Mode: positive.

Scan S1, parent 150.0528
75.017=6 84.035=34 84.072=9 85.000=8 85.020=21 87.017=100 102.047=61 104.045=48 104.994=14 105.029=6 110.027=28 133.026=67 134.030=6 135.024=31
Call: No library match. No formula scored well. Neutral losses: NH3 to 133.026, C2H7N to 104.994. Elutes at 0.8 min.

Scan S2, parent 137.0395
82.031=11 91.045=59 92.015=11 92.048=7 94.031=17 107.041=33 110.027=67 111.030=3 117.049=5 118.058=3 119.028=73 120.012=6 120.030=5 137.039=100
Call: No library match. No formula scored well. Neutral losses: H2O to 119.028, HCN to 110.027. Elutes at 0.9 min.

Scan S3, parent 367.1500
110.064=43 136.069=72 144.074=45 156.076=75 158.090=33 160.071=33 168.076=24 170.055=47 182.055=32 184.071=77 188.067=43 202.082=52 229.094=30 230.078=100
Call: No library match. No formula scored well. Small ions: 170.055 C6H8N3O3+, 168.076 C7H10N3O2+, 156.076 C6H10N3O2+. Elutes at 1.3 min.

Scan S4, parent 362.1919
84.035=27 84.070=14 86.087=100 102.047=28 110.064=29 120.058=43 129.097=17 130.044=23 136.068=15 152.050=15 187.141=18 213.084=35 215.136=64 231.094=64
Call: The ion is C15H28N3O7+. This scan alone may not settle the call. Much of the strong signal is not assigned to this ion. Elutes at 1.7 min.

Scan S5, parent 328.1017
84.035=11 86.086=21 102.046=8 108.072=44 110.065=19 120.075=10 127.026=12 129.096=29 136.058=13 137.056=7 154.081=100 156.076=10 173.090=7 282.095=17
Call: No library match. No formula scored well. Neutral losses: CH2O2 to 282.095. Small ions: 156.076 C6H10N3O2+. Elutes at 2.0 min.

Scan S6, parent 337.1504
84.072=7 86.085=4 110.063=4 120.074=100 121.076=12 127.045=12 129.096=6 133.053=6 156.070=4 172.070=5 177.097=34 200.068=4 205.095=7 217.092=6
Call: The ion is C15H21N4O5+. This scan alone may not settle the call. Much of the strong signal is not assigned to this ion. Elutes at 2.4 min.

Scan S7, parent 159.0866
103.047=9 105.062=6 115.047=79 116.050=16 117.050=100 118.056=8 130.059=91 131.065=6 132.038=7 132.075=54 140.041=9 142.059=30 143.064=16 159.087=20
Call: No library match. No formula scored well. Neutral losses: NH3 to 142.059, HCN to 132.075. Elutes at 2.6 min.

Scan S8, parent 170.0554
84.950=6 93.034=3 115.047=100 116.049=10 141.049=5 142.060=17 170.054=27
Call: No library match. No formula scored well. Neutral losses: CO to 142.060. Small ions: 142.060 C5H8N3O2+. Elutes at 2.7 min.

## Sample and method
Organism or sample type: Kyphosus vaigiensis
Mass spectrometer: maXis
Preparation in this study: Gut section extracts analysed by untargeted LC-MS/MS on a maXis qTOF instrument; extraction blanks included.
Material: stomach
Setting: farmed
Treatment: Gracilaria diet
Study: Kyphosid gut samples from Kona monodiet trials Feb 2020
